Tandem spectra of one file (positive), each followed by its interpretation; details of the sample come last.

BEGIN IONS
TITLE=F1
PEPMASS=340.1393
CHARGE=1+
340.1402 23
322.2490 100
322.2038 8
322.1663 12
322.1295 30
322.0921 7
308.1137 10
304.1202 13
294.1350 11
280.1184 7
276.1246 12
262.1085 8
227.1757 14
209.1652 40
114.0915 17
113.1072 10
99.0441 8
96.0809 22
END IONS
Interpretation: Composition C16H22NO7+; not identified further. This scan alone may not settle the call. Retention time: 225 s.

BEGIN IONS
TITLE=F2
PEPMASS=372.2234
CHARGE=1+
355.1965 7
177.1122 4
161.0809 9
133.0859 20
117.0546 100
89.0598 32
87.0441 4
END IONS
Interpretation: Likely COC(=O)COCCOCCOCCOCCOCCOCCO (C15H30O9, [M+NH4]+). Retention time: 241 s.
Peaks: 87.0441: C4H7O2+; 89.0598: C4H9O2+; 117.0546: C5H9O3+; 133.0859: C6H13O3+; 161.0809: C7H13O4+; 177.1122: C8H17O4+ (loss of C7H17NO5); 355.1965: C15H31O9+ (loss of NH3)
Candidates for C15H30O9 [M+NH4]+, with the chance of each: COC(=O)COCCOCCOCCOCCOCCOCCO: 0.73; O=C(O)CCOCCOCCOCCOCCOCCOCCO: 0.05; something else: 0.22

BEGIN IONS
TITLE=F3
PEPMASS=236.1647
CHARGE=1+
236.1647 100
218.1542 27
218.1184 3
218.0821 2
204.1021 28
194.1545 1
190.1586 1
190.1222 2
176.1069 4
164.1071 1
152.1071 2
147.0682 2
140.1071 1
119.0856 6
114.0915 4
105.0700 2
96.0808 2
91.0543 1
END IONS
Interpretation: Composition C14H22NO2+; not identified further. Retention time: 241 s.
Peaks: 91.0543: C7H7+ (loss of C7H15NO2); 96.0808: C6H10N+ (loss of C8H12O2); 105.0700: C8H9+ (loss of C6H13NO2); 114.0915: C6H12NO+ (loss of C8H10O); 119.0856: C9H11+ (loss of C5H11NO2); 152.1071: C9H14NO+ (loss of C5H8O); 164.1071: C10H14NO+ (loss of C4H8O); 176.1069: C11H14NO+ (loss of C3H8O); 190.1222: C12H16NO+ (loss of C2H6O); 218.1542: C14H20NO+ (loss of H2O); 236.1647: C14H22NO2+ precursor

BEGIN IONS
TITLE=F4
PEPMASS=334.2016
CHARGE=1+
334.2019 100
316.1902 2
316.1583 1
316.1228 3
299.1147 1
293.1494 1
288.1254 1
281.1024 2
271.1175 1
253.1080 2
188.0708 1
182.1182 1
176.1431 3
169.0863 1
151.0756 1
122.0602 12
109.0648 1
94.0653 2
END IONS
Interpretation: Ion formula probably C19H28NO4+. Retention time: 221 s.
Peaks: 94.0653: C6H8N+; 109.0648: C7H9O+; 122.0602: C7H8NO+; 151.0756: C9H11O2+ (loss of C10H17NO2); 169.0863: C9H13O3+ (loss of C10H15NO); 176.1431: C12H18N+ (loss of C7H10O4); 182.1182: C10H16NO2+ (loss of C9H12O2); 188.0708: C11H10NO2+ (loss of C8H18O2); 316.1902: C19H26NO3+ (loss of H2O); 334.2019: C19H28NO4+ precursor

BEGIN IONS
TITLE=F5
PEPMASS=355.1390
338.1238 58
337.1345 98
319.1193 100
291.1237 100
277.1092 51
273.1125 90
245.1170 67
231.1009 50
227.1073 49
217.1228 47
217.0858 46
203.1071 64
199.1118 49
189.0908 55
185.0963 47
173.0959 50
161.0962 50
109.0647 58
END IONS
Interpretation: Likely formula C17H22O8 ([M+H]+, ion C17H23O8+). Retention time: 225 s.
Peaks: 109.0647: C7H9O+; 161.0962: C11H13O+ (loss of C6H10O7); 173.0959: C12H13O+ (loss of C5H10O7); 185.0963: C13H13O+ (loss of C4H10O7); 189.0908: C12H13O2+ (loss of C5H10O6); 199.1118: C14H15O+ (loss of C3H8O7); 203.1071: C13H15O2+ (loss of C4H8O6); 217.0858: C13H13O3+ (loss of C4H10O5); 217.1228: C14H17O2+ (loss of C3H6O6); 227.1073: C15H15O2+ (loss of C2H8O6); 231.1009: C14H15O3+ (loss of C3H8O5); 245.1170: C15H17O3+ (loss of C2H6O5); 273.1125: C16H17O4+ (loss of CH6O4); 291.1237: C16H19O5+ (loss of CH2O2 + H2O)

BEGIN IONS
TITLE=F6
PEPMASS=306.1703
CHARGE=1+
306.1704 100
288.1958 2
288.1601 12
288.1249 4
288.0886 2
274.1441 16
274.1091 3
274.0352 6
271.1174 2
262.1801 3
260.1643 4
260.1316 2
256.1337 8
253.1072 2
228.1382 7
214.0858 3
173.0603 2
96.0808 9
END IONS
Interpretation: Likely formula C17H23NO4 ([M+H]+, ion C17H24NO4+). Retention time: 220 s.
Peaks: 96.0808: C6H10N+; 173.0603: C11H9O2+ (loss of C6H15NO2); 228.1382: C15H18NO+ (loss of C2H6O3); 256.1337: C16H18NO2+ (loss of CH6O2); 260.1643: C16H22NO2+ (loss of CH2O2); 262.1801: C16H24NO2+ (loss of CO2); 274.1441: C16H20NO3+ (loss of CH4O); 288.1601: C17H22NO3+ (loss of H2O); 306.1704: C17H24NO4+ precursor

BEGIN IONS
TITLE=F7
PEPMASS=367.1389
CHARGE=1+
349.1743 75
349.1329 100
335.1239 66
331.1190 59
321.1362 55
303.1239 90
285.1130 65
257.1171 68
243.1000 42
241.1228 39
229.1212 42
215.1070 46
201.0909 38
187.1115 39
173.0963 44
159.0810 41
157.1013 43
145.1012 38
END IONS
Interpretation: Likely formula C18H22O8 ([M+H]+, ion C18H23O8+). Retention time: 243 s.
Peaks: 145.1012: C11H13+; 157.1013: C12H13+; 159.0810: C11H11O+; 173.0963: C12H13O+ (loss of C6H10O7); 187.1115: C13H15O+ (loss of C5H8O7); 201.0909: C13H13O2+ (loss of C5H10O6); 215.1070: C14H15O2+ (loss of C4H8O6); 241.1228: C16H17O2+ (loss of C2H6O6); 257.1171: C16H17O3+ (loss of C2H6O5); 285.1130: C17H17O4+ (loss of CH6O4); 303.1239: C17H19O5+ (loss of CH2O2 + H2O)

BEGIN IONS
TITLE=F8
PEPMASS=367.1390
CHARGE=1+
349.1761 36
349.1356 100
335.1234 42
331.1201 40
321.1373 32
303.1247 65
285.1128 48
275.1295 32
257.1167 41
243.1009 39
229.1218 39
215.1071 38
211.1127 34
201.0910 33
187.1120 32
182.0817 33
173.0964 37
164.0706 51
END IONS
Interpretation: Likely formula C18H22O8 ([M+H]+, ion C18H23O8+). This scan alone may not settle the call. Retention time: 224 s.
Peaks: 173.0964: C12H13O+ (loss of C6H10O7); 187.1120: C13H15O+ (loss of C5H8O7); 201.0910: C13H13O2+ (loss of C5H10O6); 211.1127: C15H15O+ (loss of C3H8O7); 215.1071: C14H15O2+ (loss of C4H8O6); 229.1218: C15H17O2+ (loss of C3H6O6); 243.1009: C15H15O3+ (loss of C3H8O5); 257.1167: C16H17O3+ (loss of C2H6O5); 285.1128: C17H17O4+ (loss of CH6O4)

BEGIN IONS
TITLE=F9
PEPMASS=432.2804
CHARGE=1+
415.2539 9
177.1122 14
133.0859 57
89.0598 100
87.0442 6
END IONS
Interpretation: Likely Nonaethylene glycol, OCCOCCOCCOCCOCCOCCOCCOCCOCCO (C18H38O10, [M+NH4]+). Retention time: 230 s.
Peaks: 87.0442: C4H7O2+; 89.0598: C4H9O2+; 133.0859: C6H13O3+; 177.1122: C8H17O4+; 415.2539: C18H39O10+ (loss of NH3)
Candidates for C18H38O10 [M+NH4]+, with the chance of each: Nonaethylene glycol, OCCOCCOCCOCCOCCOCCOCCOCCOCCO: 0.72; something else: 0.28

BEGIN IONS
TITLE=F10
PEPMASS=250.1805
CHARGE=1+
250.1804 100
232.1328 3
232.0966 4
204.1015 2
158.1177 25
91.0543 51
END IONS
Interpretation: Likely formula C15H24NO2 ([M]+, ion C15H24NO2+). Retention time: 220 s.
Peaks: 91.0543: C7H7+ (loss of C8H17NO2); 158.1177: C8H16NO2+ (loss of C7H8); 250.1804: C15H24NO2+ precursor
Candidates, with the chance of each: C[N+](C)(CCCCCC(=O)O)Cc1ccccc1 as [M]+ (in silico): 0.21; 8-(benzylamino)octanoic acid, O=C(O)CCCCCCCNCc1ccccc1 as [M+H]+: 0.03; something else: 0.76

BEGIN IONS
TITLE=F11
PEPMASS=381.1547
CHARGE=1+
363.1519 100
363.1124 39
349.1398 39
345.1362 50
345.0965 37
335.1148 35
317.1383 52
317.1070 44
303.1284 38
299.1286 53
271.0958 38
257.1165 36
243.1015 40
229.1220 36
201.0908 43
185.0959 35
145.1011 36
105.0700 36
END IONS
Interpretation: Ion formula probably C19H25O8+. Retention time: 222 s.
Peaks: 105.0700: C8H9+; 145.1011: C11H13+; 185.0959: C13H13O+ (loss of C6H12O7); 201.0908: C13H13O2+ (loss of C6H12O6); 229.1220: C15H17O2+ (loss of C4H8O6); 243.1015: C15H15O3+ (loss of C4H10O5); 257.1165: C16H17O3+ (loss of C3H8O5); 271.0958: C16H15O4+ (loss of C3H10O4); 299.1286: C18H19O4+ (loss of CH6O4); 317.1383: C18H21O5+ (loss of CH2O2 + H2O)
Candidates for C19H24O8 [M+H]+, with the chance of each: 3,15-Diacetyldeoxynivalenol, CC(=O)OCC12C(C=C(C)C(=O)C1O)OC1C(OC(C)=O)CC2(C)C12CO2: 0.31; CC12OCC34C(CC5C=CC(=O)C(O)C5(C)C3C(O)C1O)OC(=O)C(O)C24: 0.04; something else: 0.65

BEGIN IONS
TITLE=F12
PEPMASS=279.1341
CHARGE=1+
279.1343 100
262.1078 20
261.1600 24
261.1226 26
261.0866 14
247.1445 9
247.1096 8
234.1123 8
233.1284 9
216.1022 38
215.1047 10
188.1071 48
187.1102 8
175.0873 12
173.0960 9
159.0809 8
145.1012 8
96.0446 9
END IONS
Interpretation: Ion formula probably C14H19N2O4+. Retention time: 226 s.
Peaks: 96.0446: C5H6NO+ (loss of C9H13NO3); 145.1012: C11H13+ (loss of C3H6N2O4); 159.0809: C11H11O+ (loss of C3H8N2O3); 173.0960: C12H13O+ (loss of C2H6N2O3); 175.0873: C10H11N2O+ (loss of C4H8O3); 188.1071: C12H14NO+ (loss of C2H5NO3); 216.1022: C13H14NO2+ (loss of CH5NO2); 233.1284: C13H17N2O2+ (loss of CH2O2); 234.1123: C13H16NO3+ (loss of CH3NO); 262.1078: C14H16NO4+ (loss of NH3); 279.1343: C14H19N2O4+ precursor

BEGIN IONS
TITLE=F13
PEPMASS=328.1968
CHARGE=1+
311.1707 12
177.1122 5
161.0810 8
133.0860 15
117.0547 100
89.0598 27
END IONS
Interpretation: Likely COC(=O)COCCOCCOCCOCCOCCO (C13H26O8, [M+NH4]+). Retention time: 228 s.
Peaks: 89.0598: C4H9O2+; 117.0547: C5H9O3+; 133.0860: C6H13O3+ (loss of C7H17NO5); 161.0810: C7H13O4+ (loss of C6H17NO4); 177.1122: C8H17O4+ (loss of C5H13NO4); 311.1707: C13H27O8+ (loss of NH3)
Candidates for C13H26O8 [M+NH4]+, with the chance of each: COC(=O)COCCOCCOCCOCCOCCO: 0.73; something else: 0.27

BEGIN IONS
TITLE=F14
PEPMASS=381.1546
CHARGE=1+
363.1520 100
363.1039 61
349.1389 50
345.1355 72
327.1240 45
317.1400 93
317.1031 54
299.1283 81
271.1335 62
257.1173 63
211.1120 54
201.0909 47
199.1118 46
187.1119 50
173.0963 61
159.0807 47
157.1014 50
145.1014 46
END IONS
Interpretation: Likely formula C19H24O8 ([M+H]+, ion C19H25O8+). Retention time: 244 s.
Peaks: 145.1014: C11H13+; 157.1014: C12H13+; 159.0807: C11H11O+; 173.0963: C12H13O+; 187.1119: C13H15O+ (loss of C6H10O7); 199.1118: C14H15O+ (loss of C5H10O7); 201.0909: C13H13O2+ (loss of C6H12O6); 211.1120: C15H15O+ (loss of C4H10O7); 257.1173: C16H17O3+ (loss of C3H8O5); 271.1335: C17H19O3+ (loss of C2H6O5); 299.1283: C18H19O4+ (loss of CH6O4); 317.1031: C17H17O6+ (loss of C2H8O2)

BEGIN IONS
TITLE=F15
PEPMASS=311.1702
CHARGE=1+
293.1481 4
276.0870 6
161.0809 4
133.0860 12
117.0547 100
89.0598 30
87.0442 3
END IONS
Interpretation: [M+H]+ of C13H26O8; a weak lead is COC(=O)COCCOCCOCCOCCOCCO or something close to it. Retention time: 222 s.
Peaks: 89.0598: C4H9O2+; 117.0547: C5H9O3+ (loss of C8H18O5); 133.0860: C6H13O3+ (loss of C7H14O5)
Candidates for C13H26O8 [M+H]+, with the chance of each: COC(=O)COCCOCCOCCOCCOCCO: 0.21; something else: 0.79

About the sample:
Source given for the study: environmental samples
Instrument: Q Exactive
Preparation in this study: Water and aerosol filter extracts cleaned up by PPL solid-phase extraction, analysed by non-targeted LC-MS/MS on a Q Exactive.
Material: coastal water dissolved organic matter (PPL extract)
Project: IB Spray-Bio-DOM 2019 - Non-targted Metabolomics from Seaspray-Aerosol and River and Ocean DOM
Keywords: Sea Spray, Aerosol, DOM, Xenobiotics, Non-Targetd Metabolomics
